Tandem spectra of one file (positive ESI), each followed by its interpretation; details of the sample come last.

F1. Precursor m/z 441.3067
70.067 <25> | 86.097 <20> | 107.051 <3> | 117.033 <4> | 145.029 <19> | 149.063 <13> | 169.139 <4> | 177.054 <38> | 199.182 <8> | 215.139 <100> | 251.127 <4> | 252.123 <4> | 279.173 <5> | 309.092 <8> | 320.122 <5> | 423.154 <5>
Likely formula C22H40N4O5 ([M+H]+, ion C22H41N4O5+). (p = 0.82). RT = 675 s.
Peak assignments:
  m/z 86.097 C5H12N+
  m/z 117.033 C8H5O+
  m/z 145.029 C9H5O2+
  m/z 177.054 C10H9O3+
  m/z 215.139 C10H19N2O3+
  m/z 252.123 C13H18NO4+
  m/z 279.173 C20H23O+
Possible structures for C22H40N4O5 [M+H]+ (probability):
  CCC(C)C(NC(=O)C(N)CC(C)C)C(=O)N1CCCC1C(=O)NC(C(=O)O)C(C)C (in silico) (5%)
  CC(C)CC(N)C(=O)NC(CC(C)C)C(=O)N1CCCC1C(=O)NC(C(=O)O)C(C)C (in silico) (4%)
  CCC(C)C(N)C(=O)NC(CC(C)C)C(=O)N1CCCC1C(=O)NC(C(=O)O)C(C)C (in silico) (3%)
  CCC(C)C(N)C(=O)NC(C(=O)N1CCCC1C(=O)NC(C(=O)O)C(C)C)C(C)CC (in silico) (3%)
  none of these (85%)

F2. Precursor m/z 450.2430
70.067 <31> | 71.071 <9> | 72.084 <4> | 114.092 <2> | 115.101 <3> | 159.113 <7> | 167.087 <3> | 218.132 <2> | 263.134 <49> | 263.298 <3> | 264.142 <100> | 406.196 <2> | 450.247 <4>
Likely formula C22H32N4O6 ([M+H]+, ion C22H33N4O6+). The selected precursor is its M+1 isotope peak. (p = 0.89). RT = 668 s

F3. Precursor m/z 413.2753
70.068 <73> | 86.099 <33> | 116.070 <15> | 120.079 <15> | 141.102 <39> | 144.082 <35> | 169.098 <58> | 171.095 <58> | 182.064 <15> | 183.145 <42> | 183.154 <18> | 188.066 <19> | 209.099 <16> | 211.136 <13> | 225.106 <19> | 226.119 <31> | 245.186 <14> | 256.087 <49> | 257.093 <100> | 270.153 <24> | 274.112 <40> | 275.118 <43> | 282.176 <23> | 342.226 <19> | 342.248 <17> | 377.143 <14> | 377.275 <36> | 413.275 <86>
Ion formula probably C20H37N4O5+. Much of the strong signal is not assigned to this ion. RT = 671 s

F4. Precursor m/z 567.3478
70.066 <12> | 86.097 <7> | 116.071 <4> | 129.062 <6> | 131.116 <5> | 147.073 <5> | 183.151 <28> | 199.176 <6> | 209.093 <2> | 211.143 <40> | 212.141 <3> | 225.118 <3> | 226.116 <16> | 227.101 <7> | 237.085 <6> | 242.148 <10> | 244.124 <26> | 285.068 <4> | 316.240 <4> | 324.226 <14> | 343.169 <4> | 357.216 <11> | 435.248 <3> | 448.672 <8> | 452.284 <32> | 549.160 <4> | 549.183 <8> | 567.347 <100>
Fragments with one fitting formula: 116.071 C5H10NO2+, 86.097 C5H12N+, 70.066 C4H8N+. Formula: undetermined. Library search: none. RT = 662 s

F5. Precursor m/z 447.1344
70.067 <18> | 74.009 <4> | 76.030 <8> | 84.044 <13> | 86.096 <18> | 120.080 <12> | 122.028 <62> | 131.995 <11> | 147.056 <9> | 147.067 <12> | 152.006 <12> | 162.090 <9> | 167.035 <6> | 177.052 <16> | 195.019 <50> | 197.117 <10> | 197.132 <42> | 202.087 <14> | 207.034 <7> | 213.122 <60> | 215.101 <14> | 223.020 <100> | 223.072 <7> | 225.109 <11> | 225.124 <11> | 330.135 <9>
Fragments with one fitting formula: 86.096 C5H12N+, 84.044 C4H6NO+. Formula: undetermined. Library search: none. RT = 675 s

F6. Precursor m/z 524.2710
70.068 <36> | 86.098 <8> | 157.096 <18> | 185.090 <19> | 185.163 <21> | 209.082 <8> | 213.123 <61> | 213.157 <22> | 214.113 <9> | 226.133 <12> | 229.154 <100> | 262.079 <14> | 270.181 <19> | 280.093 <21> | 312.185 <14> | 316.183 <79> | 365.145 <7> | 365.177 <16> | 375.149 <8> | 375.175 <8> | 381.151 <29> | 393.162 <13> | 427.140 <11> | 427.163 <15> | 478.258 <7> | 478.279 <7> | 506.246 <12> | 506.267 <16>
Fragments with one fitting formula: 86.098 C5H12N+. Formula: undetermined. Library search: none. RT = 665 s

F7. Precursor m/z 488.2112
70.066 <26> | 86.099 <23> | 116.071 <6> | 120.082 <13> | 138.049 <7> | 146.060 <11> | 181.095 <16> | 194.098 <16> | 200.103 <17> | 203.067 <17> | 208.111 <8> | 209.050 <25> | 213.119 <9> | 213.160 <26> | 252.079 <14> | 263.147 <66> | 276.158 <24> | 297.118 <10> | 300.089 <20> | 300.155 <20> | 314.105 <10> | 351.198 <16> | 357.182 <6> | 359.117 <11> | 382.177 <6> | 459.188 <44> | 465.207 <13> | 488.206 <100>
Fragments with one fitting formula: 116.071 C5H10NO2+, 70.066 C4H8N+. Formula: undetermined. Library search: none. RT = 675 s

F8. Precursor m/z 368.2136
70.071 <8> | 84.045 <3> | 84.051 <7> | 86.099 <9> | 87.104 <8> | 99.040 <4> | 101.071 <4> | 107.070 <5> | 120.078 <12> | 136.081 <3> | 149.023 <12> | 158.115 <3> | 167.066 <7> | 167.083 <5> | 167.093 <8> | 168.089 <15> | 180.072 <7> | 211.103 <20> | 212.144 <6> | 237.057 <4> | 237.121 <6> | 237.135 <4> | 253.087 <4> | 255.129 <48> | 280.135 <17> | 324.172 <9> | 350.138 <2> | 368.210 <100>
Fragments with one fitting formula: 107.070 C4H11O3+, 101.071 C4H9N2O+, 84.045 C4H6NO+. Formula: undetermined. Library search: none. RT = 671 s

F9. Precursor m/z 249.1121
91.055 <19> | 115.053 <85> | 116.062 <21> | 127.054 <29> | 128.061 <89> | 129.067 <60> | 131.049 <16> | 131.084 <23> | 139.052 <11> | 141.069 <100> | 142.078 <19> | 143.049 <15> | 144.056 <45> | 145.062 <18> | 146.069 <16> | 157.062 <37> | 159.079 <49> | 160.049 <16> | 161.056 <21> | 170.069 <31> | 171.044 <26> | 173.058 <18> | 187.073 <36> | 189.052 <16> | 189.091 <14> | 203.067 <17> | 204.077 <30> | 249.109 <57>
Neutral losses: C2H4O2 to 189.091. Fragments with one fitting formula: 127.054 C10H7+, 91.055 C7H7+. Formula: undetermined. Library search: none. RT = 676 s

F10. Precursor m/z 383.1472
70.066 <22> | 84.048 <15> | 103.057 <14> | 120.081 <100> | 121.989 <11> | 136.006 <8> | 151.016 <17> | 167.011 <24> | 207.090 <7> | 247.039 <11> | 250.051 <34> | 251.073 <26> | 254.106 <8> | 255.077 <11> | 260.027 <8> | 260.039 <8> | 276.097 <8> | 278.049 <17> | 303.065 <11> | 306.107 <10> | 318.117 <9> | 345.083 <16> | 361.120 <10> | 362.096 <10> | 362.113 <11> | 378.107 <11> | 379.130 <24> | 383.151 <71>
Fragments with one fitting formula: 120.081 C8H10N+, 70.066 C4H8N+. Formula: undetermined. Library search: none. RT = 673 s

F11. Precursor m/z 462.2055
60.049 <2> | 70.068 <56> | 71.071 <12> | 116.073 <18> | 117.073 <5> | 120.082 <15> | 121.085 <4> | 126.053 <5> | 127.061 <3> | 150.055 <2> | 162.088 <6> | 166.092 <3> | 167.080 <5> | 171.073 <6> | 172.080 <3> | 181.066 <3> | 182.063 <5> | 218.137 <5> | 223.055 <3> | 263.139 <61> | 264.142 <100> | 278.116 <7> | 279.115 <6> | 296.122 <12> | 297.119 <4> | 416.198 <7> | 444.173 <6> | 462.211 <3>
Likely formula C22H28N4O7 ([M+H]+, ion C22H29N4O7+). The selected precursor is its M+1 isotope peak. (p = 0.78). RT = 670 s

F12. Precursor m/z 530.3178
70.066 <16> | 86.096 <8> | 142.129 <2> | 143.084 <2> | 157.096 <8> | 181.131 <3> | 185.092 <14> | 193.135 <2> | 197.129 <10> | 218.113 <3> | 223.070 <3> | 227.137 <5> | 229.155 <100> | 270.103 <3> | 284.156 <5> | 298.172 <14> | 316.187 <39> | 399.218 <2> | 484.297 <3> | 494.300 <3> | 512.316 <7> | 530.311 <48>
Ion formula probably C24H44N5O8+. (p = 0.51). RT = 669 s.
Peak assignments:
  m/z 70.066 C4H8N+
  m/z 86.096 C5H12N+
  m/z 185.092 C8H13N2O3+
  m/z 197.129 C10H17N2O2+
  m/z 229.155 C11H21N2O3+
  m/z 284.156 C8H22N5O6+
  m/z 298.172 C9H24N5O6+
  m/z 316.187 C14H26N3O5+

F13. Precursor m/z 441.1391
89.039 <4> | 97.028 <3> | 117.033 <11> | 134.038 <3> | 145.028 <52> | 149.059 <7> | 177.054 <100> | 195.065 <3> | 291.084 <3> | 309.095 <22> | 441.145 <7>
Likely formula C20H26O12 ([M+H-H2O]+, ion C20H25O11+). Class: Cinnamic acids and derivatives. (p = 0.78). RT = 668 s.
Peak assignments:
  m/z 117.033 C8H5O+
  m/z 145.028 C9H5O2+
  m/z 149.059 C9H9O2+
  m/z 177.054 C10H9O3+
  m/z 309.095 C15H17O7+
Possible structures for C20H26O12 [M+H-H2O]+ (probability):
  COc1cc(C=CC(=O)OCC2OC(OCC3OC(O)C(O)C3O)C(O)C2O)ccc1O (5%)
  COc1cc(C=CC(=O)OCC2OC(OC3C(O)OCC(O)C3O)C(O)C2O)ccc1O (4%)
  2'-(E)-Feruloyl-3-(arabinosylxylose), COc1cc(C=CC(=O)OC2C(OC3C(O)COC(O)C3O)OC(CO)C2O)ccc1O (4%)
  none of these (87%)

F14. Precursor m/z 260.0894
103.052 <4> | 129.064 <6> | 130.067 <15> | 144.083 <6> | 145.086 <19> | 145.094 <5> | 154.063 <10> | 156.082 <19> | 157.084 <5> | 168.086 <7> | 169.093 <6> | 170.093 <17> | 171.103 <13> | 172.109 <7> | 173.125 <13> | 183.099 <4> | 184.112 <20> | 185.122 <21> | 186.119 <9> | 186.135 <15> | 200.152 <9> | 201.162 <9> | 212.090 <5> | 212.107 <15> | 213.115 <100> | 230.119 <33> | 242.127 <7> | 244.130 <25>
Composition C12H15NNaO4+; not identified further. Another ion of the same compound would help confirm this. Much of the strong signal is not assigned to this ion. RT = 665 s

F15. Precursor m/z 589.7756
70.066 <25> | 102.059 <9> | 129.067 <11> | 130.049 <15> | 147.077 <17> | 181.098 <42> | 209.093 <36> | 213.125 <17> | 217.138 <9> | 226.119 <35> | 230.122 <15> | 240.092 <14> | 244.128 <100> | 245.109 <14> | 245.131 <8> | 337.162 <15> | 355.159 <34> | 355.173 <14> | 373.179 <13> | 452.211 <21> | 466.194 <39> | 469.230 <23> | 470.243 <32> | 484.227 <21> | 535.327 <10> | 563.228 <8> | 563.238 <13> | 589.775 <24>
Fragments with one fitting formula: 70.066 C4H8N+. Formula: undetermined. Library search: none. RT = 676 s

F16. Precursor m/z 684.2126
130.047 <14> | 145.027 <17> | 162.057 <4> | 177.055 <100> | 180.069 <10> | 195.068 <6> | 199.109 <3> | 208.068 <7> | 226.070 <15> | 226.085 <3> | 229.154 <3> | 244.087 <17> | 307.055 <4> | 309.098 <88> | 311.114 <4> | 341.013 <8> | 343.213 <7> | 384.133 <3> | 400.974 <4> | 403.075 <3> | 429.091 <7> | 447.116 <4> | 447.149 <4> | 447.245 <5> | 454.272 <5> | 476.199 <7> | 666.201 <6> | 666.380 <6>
Ion formula probably C30H38NO17+. (p = 0.69). RT = 661 s.
Peak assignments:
  m/z 177.055 C10H9O3+
  m/z 226.070 C10H12NO5+
  m/z 244.087 C18H12O+•
  m/z 309.098 C15H17O7+
  m/z 341.013 C13H9O11+
  m/z 343.213 C18H31O6+
  m/z 666.201 C30H36NO16+ (H2O lost)

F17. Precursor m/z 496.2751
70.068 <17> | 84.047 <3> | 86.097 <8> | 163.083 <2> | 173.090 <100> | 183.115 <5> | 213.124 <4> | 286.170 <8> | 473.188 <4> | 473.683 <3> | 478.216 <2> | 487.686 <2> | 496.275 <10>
Ion formula probably C23H38N5O7+. The call may need more than this one scan. (p = 0.57). RT = 670 s.
Peak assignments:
  m/z 86.097 C5H12N+
  m/z 213.124 C10H17N2O3+
  m/z 286.170 C8H24N5O6+
  m/z 496.275 precursor

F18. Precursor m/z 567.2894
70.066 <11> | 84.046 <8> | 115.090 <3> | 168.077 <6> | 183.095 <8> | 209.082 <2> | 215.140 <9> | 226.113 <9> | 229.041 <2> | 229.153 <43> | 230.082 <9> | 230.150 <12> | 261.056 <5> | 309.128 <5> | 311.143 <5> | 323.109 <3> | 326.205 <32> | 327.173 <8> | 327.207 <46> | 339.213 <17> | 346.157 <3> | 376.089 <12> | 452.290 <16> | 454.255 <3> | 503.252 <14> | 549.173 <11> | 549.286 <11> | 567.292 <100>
Fragments with one fitting formula: 84.046 C4H6NO+, 70.066 C4H8N+. Formula: undetermined. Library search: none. RT = 675 s

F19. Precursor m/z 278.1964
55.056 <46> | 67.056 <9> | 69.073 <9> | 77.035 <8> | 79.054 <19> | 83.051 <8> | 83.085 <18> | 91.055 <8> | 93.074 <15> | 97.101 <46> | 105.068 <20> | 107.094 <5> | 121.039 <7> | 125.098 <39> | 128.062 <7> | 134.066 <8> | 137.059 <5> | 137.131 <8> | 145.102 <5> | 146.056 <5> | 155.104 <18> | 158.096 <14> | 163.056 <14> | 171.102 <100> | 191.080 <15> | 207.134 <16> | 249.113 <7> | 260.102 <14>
Fragments with one fitting formula: 145.102 C11H13+, 97.101 C7H13+, 91.055 C7H7+, 83.085 C6H11+. Formula: undetermined. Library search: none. RT = 665 s

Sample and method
Source given for the study: vinegar
Acquired on: Agilent 5977B,  TripleTOF5600
Run details: material: commercial vinegar
Project: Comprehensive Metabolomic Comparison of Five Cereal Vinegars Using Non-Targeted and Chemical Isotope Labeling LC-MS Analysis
